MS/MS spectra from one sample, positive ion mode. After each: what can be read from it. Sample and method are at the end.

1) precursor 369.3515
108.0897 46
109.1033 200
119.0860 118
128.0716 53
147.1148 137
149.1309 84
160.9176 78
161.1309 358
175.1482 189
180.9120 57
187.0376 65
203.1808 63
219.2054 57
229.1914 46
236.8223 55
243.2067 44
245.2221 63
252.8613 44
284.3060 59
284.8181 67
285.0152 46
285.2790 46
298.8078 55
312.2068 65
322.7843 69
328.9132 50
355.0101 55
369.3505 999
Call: The ion is C27H45+. A better scan would help confirm this. RT = 682 s

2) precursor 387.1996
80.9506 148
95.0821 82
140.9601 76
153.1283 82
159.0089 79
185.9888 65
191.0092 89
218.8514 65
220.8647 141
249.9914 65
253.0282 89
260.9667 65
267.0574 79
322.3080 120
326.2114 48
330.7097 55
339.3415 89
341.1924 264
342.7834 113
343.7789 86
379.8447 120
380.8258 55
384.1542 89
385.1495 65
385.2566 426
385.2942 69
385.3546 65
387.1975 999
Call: Mass differences fit CH2O2 to 341.1924. Formula: undetermined. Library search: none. RT = 688 s

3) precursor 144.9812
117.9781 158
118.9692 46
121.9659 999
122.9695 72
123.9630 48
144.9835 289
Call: Reads as inorganic or metal-containing ion. RT = 690 s

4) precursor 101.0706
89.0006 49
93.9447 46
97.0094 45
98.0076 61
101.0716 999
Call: C4H9N2O+; most likely C4H8N2O as [M+H]+. No structure assigned. RT = 700 s

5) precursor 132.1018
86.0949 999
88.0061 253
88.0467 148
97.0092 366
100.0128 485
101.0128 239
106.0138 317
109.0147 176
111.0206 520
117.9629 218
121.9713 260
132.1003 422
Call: The ion is C6H14NO2+. A better scan would help confirm this. Much of the strong signal is not assigned to this ion. RT = 702 s

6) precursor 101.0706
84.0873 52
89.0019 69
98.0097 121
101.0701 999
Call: Best ion formula, uncertain: C4H9N2O+. RT = 704 s

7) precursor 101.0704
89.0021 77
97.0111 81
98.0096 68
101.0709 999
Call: Best ion formula, uncertain: C4H9N2O+. A better scan would help confirm this. RT = 705 s

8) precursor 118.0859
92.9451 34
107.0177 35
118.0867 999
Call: Best ion formula, uncertain: C5H12NO2+. A better scan would help confirm this. RT = 711 s

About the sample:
Source: Mus musculus
Mass spectrometer: maXis
Preparation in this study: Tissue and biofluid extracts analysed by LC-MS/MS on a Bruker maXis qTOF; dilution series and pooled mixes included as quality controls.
Material: fluid
Treatment: poly I:C, Streptococcus
Data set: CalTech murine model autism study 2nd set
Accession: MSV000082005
